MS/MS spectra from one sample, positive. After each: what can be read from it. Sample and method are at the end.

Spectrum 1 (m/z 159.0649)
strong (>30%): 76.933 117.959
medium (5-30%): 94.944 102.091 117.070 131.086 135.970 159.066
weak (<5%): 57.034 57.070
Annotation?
Reads as inorganic or metal-containing ion. This scan alone may not settle the call. (p = 0.78). tR 408 s.

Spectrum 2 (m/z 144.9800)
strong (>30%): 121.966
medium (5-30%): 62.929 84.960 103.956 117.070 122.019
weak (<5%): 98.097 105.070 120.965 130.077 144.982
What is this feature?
Reads as inorganic or metal-containing ion. (p = 0.80). tR 398 s.

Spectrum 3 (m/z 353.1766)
strong (>30%): 335.166 [C20H20FN4+] 353.175 [C20H22FN4O+ precursor]
medium (5-30%): 95.086 [C7H11+] 331.134 333.151
weak (<5%): 67.055 72.937 81.070 83.085 109.100 114.135 213.247 268.278 283.112 336.168 348.672
What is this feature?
Composition C20H22FN4O+; not identified further. This scan alone may not settle the call. (p = 0.91). tR 395 s.

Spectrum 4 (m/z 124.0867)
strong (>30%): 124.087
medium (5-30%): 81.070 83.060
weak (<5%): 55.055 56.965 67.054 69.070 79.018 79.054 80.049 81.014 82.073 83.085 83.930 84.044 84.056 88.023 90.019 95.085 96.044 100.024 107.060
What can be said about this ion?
Composition C6H10N3+; not identified further. tR 388 s.

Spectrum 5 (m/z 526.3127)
strong (>30%): 88.039 [C3H6NO2+] 106.050 [C3H8NO3+] 155.010 [C3H8O5P+] 341.305 [C21H41O3+]
medium (5-30%): 57.070 [C4H9+] 60.045 [C2H6NO+] 71.086 [C5H11+] 81.070 [C6H9+] 85.101 [C6H13+] 95.085 [C7H11+] 97.101 [C7H13+] 98.984 [H4O4P+] 173.020 [C3H10O6P+] 342.309 354.299 [C21H40NO3+] 421.270 [C21H42O6P+]
weak (<5%): 69.070 [C5H9+] 83.085 [C6H11+] 109.101 [C8H13+] 267.267
What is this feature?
A weak lead: LPS 18:0, C24H48NO9P, [M+H]+. (p = 0.69). tR 406 s.

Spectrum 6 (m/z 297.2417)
strong (>30%): 81.070 [C6H9+] 95.085 [C7H11+] 278.247
medium (5-30%): 67.054 [C5H7+] 69.070 [C5H9+] 71.086 [C5H11+] 79.054 [C6H7+] 93.070 [C7H9+] 99.080 [C6H11O+] 109.101 [C8H13+] 110.060 119.085 [C9H11+] 121.101 [C9H13+] 123.117 [C9H15+] 135.117 [C10H15+] 139.111 [C9H15O+] 147.117 [C11H15+] 232.928 250.252 261.221 [C18H29O+] 279.226 279.254
Annotation?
Composition C18H33O3+; not identified further. (p = 1.00). tR 403 s.

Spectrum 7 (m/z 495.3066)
strong (>30%): 98.984 [H4O4P+] 155.010 [C3H8O5P+]
medium (5-30%): 67.054 [C5H7+] 69.070 [C5H9+] 81.070 [C6H9+] 95.085 [C7H11+] 109.101 [C8H13+] 173.021 [C3H10O6P+] 229.047 [C6H14O7P+]
weak (<5%): 55.055 57.034 83.085 [C6H11+] 97.101 123.117
Identity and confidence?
Likely formula C24H47O8P ([M+H]+, ion C24H48O8P+). Likely class: Glycerophospholipids. (p = 0.99). tR 406 s.

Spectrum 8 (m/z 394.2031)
strong (>30%): 335.166 [C20H20FN4+] 353.177 [C20H22FN4O+]
medium (5-30%): 331.136 [C20H16FN4+] 333.149 [C20H18FN4+] 336.172
weak (<5%): 81.070 155.010 283.112 285.131 334.171 353.215 354.182
What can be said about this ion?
Ion formula probably C22H25FN5O+. Another ion of the same compound would help confirm this. (p = 0.72). tR 399 s.

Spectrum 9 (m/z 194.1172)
strong (>30%): 135.044 [C8H7O2+] 194.117 [C11H16NO2+ precursor]
medium (5-30%): 58.065 [C3H8N+] 71.952 95.085 [C7H11+] 111.968 129.979 148.977 175.148
weak (<5%): 70.942 81.070 [C6H9+] 93.070 107.049 [C7H7O+] 109.101 112.966 112.978 119.085 130.967 130.988 133.100 135.116 147.117
Identity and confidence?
[M]+ of C11H16NO2; best candidate, uncertain: (4-carboxyphenyl)methyl-trimethylazanium, C[N+](C)(C)Cc1ccc(C(=O)O)cc1. (p = 0.51). tR 402 s.
Candidates for C11H16NO2 [M]+, with the chance of each: (4-carboxyphenyl)methyl-trimethylazanium, C[N+](C)(C)Cc1ccc(C(=O)O)cc1 0.51 | not listed 0.49

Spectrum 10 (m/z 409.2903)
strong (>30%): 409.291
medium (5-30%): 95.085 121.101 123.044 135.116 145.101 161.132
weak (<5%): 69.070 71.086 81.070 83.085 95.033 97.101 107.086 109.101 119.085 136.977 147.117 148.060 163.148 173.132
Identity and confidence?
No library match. Candidate ion formulas, none certain: C19H41N2O7+ (score 0.13, explains 91%). Small ions: 173.132 C13H17+, 163.148 C12H19+, 161.132 C12H17+, 148.060 C5H10NO4+, 145.101 C11H13+, 135.116 C10H15+, 123.044 C7H7O2+, 121.101 C9H13+, 119.085 C9H11+, 109.101 C8H13+, 107.086 C8H11+, 97.101 C7H13+, 95.085 C7H11+, 83.085 C6H11+, 81.070 C6H9+, 71.086 C5H11+, 69.070 C5H9+. tR 407 s.

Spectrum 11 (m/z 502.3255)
strong (>30%): 104.107 [C5H14NO+] 443.253 [C21H41NaO6P+]
medium (5-30%): 86.096 [C5H12N+] 146.982 [C2H5NaO4P+] 444.258 502.331 [C24H50NNaO6P+ precursor]
weak (<5%): 443.313
What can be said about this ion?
Likely formula C24H50NO6P ([M+Na]+, ion C24H50NNaO6P+). Likely class: Glycerophospholipids. (p = 1.00). tR 388 s.

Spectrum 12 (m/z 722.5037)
strong (>30%): 71.086 [C5H11+] 89.060 [C4H9O2+] 133.086 [C6H13O3+]
medium (5-30%): 57.070 [C4H9+] 85.101 [C6H13+] 87.044 [C4H7O2+] 121.065 [C8H9O+] 131.070 [C6H11O3+] 165.091 [C10H13O2+] 177.112 [C8H17O4+] 247.206 [C17H27O+] 291.231 [C19H31O2+]
weak (<5%): 107.092 126.905 135.081 147.080 163.112 163.988 221.138 236.817 613.276
Annotation?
[M+NH4]+ of C37H68O12; a weak lead is CCCCCCCCCc1ccc(OCCOCCOCCOCCOCCOCCOCCOCCOCCOCCOCCO)cc1 or something close to it. Likely class: Phenol ethers. (p = 0.53). tR 410 s.
Candidates for C37H68O12 [M+NH4]+, with the chance of each: CCCCCCCCCc1ccc(OCCOCCOCCOCCOCCOCCOCCOCCOCCOCCOCCO)cc1 0.37 | CCCCCCC(C)(C)c1ccc(OCCOCCOCCOCCOCCOCCOCCOCCOCCOCCOCCO)cc1 0.11 | CCC(C)CCC(CC)c1ccc(OCCOCCOCCOCCOCCOCCOCCOCCOCCOCCOCCO)cc1 0.06 | not listed 0.46

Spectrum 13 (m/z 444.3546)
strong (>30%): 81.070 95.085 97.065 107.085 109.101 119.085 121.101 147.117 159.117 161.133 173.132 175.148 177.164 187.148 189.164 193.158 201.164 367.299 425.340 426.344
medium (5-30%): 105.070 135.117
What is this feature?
Ion formula probably C29H47O3+. What was isolated is the M+1 isotope of that ion. (p = 0.88). tR 388 s.

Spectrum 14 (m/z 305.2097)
strong (>30%): 123.044 [C7H7O2+]
medium (5-30%): 93.070 [C7H9+] 109.065 [C7H9O+] 241.111 259.122 305.210 [C19H29O3+ precursor]
weak (<5%): 67.055 81.070 [C6H9+] 95.049 [C6H7O+] 95.085 [C7H11+] 107.086 109.101 [C8H13+] 111.044 121.101 [C9H13+] 133.101 135.117 137.060 149.059 [C9H9O2+] 161.096 163.076 [C10H11O2+] 163.149 277.218
What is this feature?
Ion formula probably C19H29O3+. (p = 0.79). tR 394 s.

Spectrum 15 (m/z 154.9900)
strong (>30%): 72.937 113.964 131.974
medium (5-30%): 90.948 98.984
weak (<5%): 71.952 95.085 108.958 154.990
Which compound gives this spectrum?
Reads as inorganic or metal-containing ion. (p = 0.80). tR 398 s.

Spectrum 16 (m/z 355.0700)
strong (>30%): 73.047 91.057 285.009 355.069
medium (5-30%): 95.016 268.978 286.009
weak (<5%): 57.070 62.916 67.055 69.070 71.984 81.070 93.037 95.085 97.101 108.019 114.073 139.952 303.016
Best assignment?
Reads as siloxane background ion. (p = 0.95). tR 407 s.

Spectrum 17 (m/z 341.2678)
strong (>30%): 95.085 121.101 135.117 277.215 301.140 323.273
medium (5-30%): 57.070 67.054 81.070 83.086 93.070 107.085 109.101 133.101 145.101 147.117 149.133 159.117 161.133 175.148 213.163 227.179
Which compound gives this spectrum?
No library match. No confident formula. Small ions: 149.133 C11H17+, 135.117 C10H15+, 133.101 C10H13+, 121.101 C9H13+, 109.101 C8H13+, 107.085 C8H11+, 95.085 C7H11+, 93.070 C7H9+, 83.086 C6H11+, 81.070 C6H9+, 67.054 C5H7+, 57.070 C4H9+. tR 406 s.

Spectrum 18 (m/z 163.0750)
strong (>30%): 81.070 [C6H9+] 93.070 [C7H9+] 95.085 105.033 [C7H5O+] 107.085 [C8H11+] 113.964 121.101
medium (5-30%): 67.054 [C5H7+] 69.070 72.937 79.054 [C6H7+] 83.086 90.948 91.054 [C7H7+] 100.024 120.089 131.974 134.104 135.117 163.075 [C10H11O2+ precursor]
weak (<5%): 105.070 119.085
Annotation?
[M+H]+ of C10H10O2; best candidate, uncertain: 2-methoxycinnamaldehyde, COc1ccccc1C=CC=O. (p = 0.56). tR 393 s.
Candidates for C10H10O2 [M+H]+, with the chance of each: 2-methoxycinnamaldehyde, COc1ccccc1C=CC=O 0.56 | bicyclo[2.2.2]octa-2,5-diene-2,3-dicarbaldehyde, O=CC1=C(C=O)C2C=CC1CC2 0.14 | cyclopropyl benzoate, O=C(OC1CC1)c1ccccc1 0.10 | not listed 0.20

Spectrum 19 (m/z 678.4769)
strong (>30%): 71.086 [C5H11+] 89.060 [C4H9O2+] 133.086 [C6H13O3+]
medium (5-30%): 57.070 [C4H9+] 85.101 [C6H13+] 87.044 [C4H7O2+] 121.065 [C8H9O+] 131.070 [C6H11O3+] 165.091 [C10H13O2+] 177.112 [C8H17O4+] 247.205 [C17H27O+] 291.231 [C19H31O2+]
weak (<5%): 147.080 181.048 335.255 407.700 464.348 539.689 551.685 558.369
Annotation?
[M+NH4]+ of C35H64O11; a weak lead is CC(C)CCCCCCc1ccc(OCCOCCOCCOCCOCCOCCOCCOCCOCCOCCO)cc1 or something close to it. Likely class: Phenol ethers. (p = 0.52). tR 410 s.
Candidates for C35H64O11 [M+NH4]+, with the chance of each: CCCCCCCCCc1ccc(OCCOCCOCCOCCOCCOCCOCCOCCOCCOCCO)cc1 0.29 | CCCCCCC(C)(C)c1ccc(OCCOCCOCCOCCOCCOCCOCCOCCOCCOCCO)cc1 0.14 | CC(C)C(C)CC(C)(C)c1ccc(OCCOCCOCCOCCOCCOCCOCCOCCOCCOCCO)cc1 0.06 | CC(C)CCCCCCc1ccc(OCCOCCOCCOCCOCCOCCOCCOCCOCCOCCO)cc1 0.03 | not listed 0.48

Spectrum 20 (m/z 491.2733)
strong (>30%): 176.992 [C3H7NaO5P+] 251.029 [C6H13NaO7P+] 491.272 [C22H45NaO8P+ precursor]
medium (5-30%): 195.003 [C3H9NaO6P+] 399.226 [C19H37NaO5P+]
weak (<5%): 95.085 144.977 273.758 458.313
Which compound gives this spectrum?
Probably LPG O-16:1, C22H45O8P, as [M+Na]+. (p = 0.70). tR 397 s.

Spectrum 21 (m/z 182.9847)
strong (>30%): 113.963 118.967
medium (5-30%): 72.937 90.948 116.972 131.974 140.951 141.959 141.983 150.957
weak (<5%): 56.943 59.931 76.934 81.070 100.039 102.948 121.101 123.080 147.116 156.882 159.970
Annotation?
Reads as inorganic or metal-containing ion. (p = 0.80). tR 405 s.

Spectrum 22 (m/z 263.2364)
strong (>30%): 67.054 [C5H7+] 81.070 [C6H9+] 95.085 [C7H11+] 109.101 [C8H13+] 245.226 [C18H29+] 263.236 [C18H31O+ precursor]
medium (5-30%): 57.070 [C4H9+] 69.070 [C5H9+] 83.085 [C6H11+] 93.070 [C7H9+] 105.070 [C8H9+] 107.085 [C8H11+] 119.085 [C9H11+] 121.101 [C9H13+] 123.117 [C9H15+] 133.101 [C10H13+] 135.116 [C10H15+] 147.117 [C11H15+] 149.132 [C11H17+] 161.132 [C12H17+] 163.148 [C12H19+] 175.148 [C13H19+]
Annotation?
Composition C18H31O+; not identified further. Likely class: Fatty Acyls. (p = 1.00). tR 391 s.

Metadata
Organism or sample type: Mus musculus
MS platform: Q Exactive
Study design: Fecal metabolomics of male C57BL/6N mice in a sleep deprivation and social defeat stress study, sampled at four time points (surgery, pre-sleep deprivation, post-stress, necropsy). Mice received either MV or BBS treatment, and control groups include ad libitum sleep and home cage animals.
Run details: sleep: sleep deprivation; extract: methanol-water (1:1); strain: C57BL/6N; latitude and longitude as deposited: 42.06 N, 87.67 W; treatment: BBS (control); method: C18 reverse phase, positive mode, Q Exactive; time: post stress; material: stool
Dataset: ONR Primary - Stool
Keywords: sleep, GNPS, ONR, Stool, Metabolomics
